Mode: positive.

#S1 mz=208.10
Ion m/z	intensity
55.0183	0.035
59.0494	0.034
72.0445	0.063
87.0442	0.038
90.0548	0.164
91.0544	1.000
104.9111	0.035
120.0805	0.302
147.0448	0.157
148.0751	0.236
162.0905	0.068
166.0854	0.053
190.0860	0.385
Small ions: 90.0548 C3H8NO2+, 72.0445 C3H6NO+. tR 5.1 min.

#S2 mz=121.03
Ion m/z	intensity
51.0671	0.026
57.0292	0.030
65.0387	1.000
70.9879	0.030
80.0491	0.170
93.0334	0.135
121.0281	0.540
Small ions: 93.0334 C6H5O+, 65.0387 C5H5+. tR 4.8 min.

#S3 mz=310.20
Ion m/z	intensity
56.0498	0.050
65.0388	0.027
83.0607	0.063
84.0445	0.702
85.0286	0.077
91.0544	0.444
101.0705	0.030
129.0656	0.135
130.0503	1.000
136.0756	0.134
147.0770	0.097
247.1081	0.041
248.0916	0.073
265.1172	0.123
Small ions: 136.0756 C8H10NO+, 130.0503 C5H8NO3+, 91.0544 C7H7+, 85.0286 C4H5O2+, 84.0445 C4H6NO+, 83.0607 C4H7N2+. Commonly read as 91.0544 (benzyl or tropylium), 84.0445 (glutamate or glutamine fragment), though other structures fit. tR 5.1 min.

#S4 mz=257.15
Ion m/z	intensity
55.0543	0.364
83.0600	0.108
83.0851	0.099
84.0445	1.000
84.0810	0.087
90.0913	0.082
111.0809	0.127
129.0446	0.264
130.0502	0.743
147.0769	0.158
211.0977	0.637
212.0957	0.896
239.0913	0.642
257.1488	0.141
Small ions: 130.0502 C5H8NO3+, 111.0809 C7H11O+, 90.0913 C4H12NO+, 84.0810 C5H10N+, 84.0445 C4H6NO+, 83.0851 C6H11+, 83.0600 C4H7N2+, 55.0543 C4H7+. Commonly read as 84.0445 (glutamate or glutamine fragment), though other structures fit. tR 4.9 min.

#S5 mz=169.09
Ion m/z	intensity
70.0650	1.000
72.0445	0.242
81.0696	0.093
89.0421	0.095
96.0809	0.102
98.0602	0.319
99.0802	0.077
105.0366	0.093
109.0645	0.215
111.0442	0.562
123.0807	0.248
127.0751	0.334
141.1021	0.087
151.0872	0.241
Not annotated. tR 4.9 min.

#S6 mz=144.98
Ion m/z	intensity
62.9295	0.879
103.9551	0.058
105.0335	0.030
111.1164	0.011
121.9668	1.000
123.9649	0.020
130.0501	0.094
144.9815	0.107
Reads as inorganic or metal-containing ion. Confidence 0.80. tR 4.9 min.

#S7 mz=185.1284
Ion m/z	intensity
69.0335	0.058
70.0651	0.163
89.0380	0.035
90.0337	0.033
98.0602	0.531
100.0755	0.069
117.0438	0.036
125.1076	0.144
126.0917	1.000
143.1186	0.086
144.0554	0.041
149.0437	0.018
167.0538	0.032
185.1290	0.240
Small ions: 126.0917 C7H12NO+, 125.1076 C7H13N2+, 100.0755 C5H10NO+, 98.0602 C5H8NO+, 70.0651 C4H8N+, 69.0335 C4H5O+. Commonly read as 70.0651 (proline immonium), though other structures fit. tR 4.8 min.

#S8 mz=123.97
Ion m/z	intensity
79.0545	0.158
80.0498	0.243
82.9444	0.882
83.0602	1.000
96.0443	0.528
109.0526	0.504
Unassigned. tR 4.9 min.

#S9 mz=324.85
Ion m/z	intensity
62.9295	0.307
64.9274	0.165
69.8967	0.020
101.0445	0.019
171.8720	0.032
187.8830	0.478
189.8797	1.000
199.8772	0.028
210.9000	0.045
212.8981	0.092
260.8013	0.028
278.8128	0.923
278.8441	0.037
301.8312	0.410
Reads as inorganic or metal-containing ion. Confidence 0.80. tR 5.1 min.

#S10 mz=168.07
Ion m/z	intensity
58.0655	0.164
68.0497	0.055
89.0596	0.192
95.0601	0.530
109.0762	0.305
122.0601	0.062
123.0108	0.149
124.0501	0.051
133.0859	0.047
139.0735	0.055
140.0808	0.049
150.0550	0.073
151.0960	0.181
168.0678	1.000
Small ions: 109.0762 C6H9N2+, 95.0601 C5H7N2+, 89.0596 C4H9O2+, 58.0655 C3H8N+. Commonly read as 89.0596 (polyethylene glycol unit), though other structures fit. tR 5.0 min.

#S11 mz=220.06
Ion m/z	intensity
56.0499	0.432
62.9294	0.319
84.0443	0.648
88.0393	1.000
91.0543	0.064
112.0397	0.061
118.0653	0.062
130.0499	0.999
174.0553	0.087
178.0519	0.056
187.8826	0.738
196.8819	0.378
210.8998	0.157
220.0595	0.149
Small ions: 130.0499 C5H8NO3+, 118.0653 C8H8N+, 112.0397 C5H6NO2+, 91.0543 C7H7+, 88.0393 C3H6NO2+, 84.0443 C4H6NO+, 56.0499 C3H6N+. Commonly read as 84.0443 (glutamate or glutamine fragment), though other structures fit. tR 4.8 min.

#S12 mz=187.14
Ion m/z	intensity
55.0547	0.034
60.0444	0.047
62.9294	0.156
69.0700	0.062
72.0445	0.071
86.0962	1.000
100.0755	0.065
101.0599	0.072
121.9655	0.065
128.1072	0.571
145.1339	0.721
Not annotated. tR 5.1 min.

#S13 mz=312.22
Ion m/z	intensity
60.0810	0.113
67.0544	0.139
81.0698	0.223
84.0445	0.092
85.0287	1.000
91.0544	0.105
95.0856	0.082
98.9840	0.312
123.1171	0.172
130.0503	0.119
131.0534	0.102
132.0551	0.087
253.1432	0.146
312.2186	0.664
Small ions: 123.1171 C9H15+, 95.0856 C7H11+, 91.0544 C7H7+, 85.0287 C4H5O2+, 84.0445 C4H6NO+, 81.0698 C6H9+, 67.0544 C5H7+, 60.0810 C3H10N+. Commonly read as 85.0287 (the acylcarnitine marker), though other structures fit. tR 5.1 min.

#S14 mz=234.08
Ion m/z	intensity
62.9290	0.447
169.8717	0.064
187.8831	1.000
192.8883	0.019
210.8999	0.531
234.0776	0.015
Reads as inorganic or metal-containing ion. Confidence 0.80. tR 4.9 min.

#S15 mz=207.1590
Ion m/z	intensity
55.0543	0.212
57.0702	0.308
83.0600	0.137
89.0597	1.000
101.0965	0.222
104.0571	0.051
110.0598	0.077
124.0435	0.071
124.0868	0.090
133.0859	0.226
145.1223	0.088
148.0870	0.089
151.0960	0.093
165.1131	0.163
Small ions: 165.1131 C8H13N4+, 148.0870 C8H10N3+, 145.1223 C8H17O2+, 133.0859 C6H13O3+, 124.0868 C6H10N3+, 101.0965 C6H13O+, 89.0597 C4H9O2+, 83.0600 C4H7N2+, 57.0702 C4H9+. Commonly read as 133.0859 (polyethylene glycol unit), 89.0597 (polyethylene glycol unit), though other structures fit. tR 5.0 min.

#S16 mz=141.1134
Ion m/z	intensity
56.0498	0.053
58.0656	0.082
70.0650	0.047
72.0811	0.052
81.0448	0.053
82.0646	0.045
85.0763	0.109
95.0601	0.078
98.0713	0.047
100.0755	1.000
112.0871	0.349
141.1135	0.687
Small ions: 112.0871 C5H10N3+, 100.0755 C5H10NO+, 95.0601 C5H7N2+, 85.0763 C4H9N2+, 81.0448 C4H5N2+, 72.0811 C4H10N+, 58.0656 C3H8N+, 56.0498 C3H6N+. tR 5.1 min.

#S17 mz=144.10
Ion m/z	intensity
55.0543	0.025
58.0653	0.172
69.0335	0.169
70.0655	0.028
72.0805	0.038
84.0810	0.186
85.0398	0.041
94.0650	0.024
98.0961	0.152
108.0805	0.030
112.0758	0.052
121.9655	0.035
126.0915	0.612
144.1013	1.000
Small ions: 98.0961 C6H12N+, 85.0398 C3H5N2O+, 72.0805 C4H10N+, 69.0335 C4H5O+. tR 4.9 min.

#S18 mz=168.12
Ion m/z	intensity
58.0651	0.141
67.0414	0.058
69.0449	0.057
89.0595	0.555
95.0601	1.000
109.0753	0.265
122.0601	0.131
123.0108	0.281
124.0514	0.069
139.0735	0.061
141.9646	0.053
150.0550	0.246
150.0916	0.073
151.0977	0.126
No confident match or formula. tR 5.0 min.

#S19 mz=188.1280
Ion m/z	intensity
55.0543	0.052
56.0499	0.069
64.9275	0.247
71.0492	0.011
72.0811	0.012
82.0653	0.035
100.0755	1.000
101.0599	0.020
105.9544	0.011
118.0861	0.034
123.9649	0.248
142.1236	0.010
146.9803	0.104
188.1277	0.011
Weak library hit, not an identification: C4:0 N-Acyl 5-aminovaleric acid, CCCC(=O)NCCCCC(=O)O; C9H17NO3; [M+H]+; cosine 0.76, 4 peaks. Small ions: 100.0755 C5H10NO+, 56.0499 C3H6N+, 55.0543 C4H7+. tR 5.1 min.

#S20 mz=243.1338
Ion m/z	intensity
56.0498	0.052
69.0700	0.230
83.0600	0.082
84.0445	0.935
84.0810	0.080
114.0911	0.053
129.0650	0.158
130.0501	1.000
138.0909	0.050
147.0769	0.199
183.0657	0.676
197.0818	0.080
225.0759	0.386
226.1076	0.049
Small ions: 130.0501 C5H8NO3+, 114.0911 C6H12NO+, 84.0810 C5H10N+, 84.0445 C4H6NO+, 83.0600 C4H7N2+, 69.0700 C5H9+, 56.0498 C3H6N+. Commonly read as 84.0445 (glutamate or glutamine fragment), though other structures fit. tR 5.0 min.

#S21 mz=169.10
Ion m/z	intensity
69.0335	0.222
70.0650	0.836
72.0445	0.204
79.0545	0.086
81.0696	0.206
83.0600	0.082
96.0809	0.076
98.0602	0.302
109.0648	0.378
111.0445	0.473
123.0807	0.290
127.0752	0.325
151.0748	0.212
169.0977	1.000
Small ions: 81.0696 C6H9+, 79.0545 C6H7+. tR 4.8 min.

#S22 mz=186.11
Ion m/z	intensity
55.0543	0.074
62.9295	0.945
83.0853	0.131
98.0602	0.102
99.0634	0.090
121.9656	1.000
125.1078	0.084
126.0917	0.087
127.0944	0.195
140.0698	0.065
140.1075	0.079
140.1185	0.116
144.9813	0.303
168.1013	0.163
Small ions: 140.1185 C7H14N3+. tR 5.1 min.

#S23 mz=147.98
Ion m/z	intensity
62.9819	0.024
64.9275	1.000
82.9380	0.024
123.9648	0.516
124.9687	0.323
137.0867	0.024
Reads as inorganic or metal-containing ion. Confidence 0.80. tR 4.8 min.

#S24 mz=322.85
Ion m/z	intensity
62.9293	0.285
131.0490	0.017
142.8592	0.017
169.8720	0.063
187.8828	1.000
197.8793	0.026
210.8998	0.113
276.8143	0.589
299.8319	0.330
Reads as inorganic or metal-containing ion. Confidence 0.80. tR 5.0 min.

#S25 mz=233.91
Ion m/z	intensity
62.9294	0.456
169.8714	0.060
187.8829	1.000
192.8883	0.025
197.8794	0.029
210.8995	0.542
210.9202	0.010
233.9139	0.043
Reads as inorganic or metal-containing ion. Confidence 0.80. tR 5.0 min.

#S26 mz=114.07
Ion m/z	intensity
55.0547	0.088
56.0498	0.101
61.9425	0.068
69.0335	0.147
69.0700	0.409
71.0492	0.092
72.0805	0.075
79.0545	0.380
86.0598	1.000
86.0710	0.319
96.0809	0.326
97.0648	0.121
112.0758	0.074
No annotation. tR 5.1 min.

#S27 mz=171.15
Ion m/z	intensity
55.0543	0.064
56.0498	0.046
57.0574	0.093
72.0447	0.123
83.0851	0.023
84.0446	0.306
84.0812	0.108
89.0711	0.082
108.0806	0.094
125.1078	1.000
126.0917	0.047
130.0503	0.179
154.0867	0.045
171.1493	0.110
Small ions: 89.0711 C3H9N2O+, 84.0812 C5H10N+, 84.0446 C4H6NO+, 72.0447 C3H6NO+, 55.0543 C4H7+. Commonly read as 84.0446 (glutamate or glutamine fragment), though other structures fit. tR 4.9 min.

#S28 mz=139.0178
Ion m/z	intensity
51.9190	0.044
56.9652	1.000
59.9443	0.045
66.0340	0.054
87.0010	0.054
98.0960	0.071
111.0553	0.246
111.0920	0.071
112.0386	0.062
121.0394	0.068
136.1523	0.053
Reads as inorganic or metal-containing ion. Confidence 0.80. tR 4.9 min.

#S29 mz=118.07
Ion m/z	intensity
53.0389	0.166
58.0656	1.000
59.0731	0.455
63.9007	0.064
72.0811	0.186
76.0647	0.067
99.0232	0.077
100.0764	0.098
Small ions: 72.0811 C4H10N+, 58.0656 C3H8N+. tR 4.9 min.

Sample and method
Species: Homo sapiens
MS platform: Q Exactive
Preparation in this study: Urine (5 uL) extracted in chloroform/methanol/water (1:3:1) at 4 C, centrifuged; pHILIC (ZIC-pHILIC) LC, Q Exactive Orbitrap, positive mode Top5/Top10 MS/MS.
Method: pHILIC, Q Exactive, positive mode MS/MS
Material: urine
Clinical group: resistant hypertension patients
Smoking: ExSmoker
Extract: chloroform/methanol/water (1:3:1)
Study: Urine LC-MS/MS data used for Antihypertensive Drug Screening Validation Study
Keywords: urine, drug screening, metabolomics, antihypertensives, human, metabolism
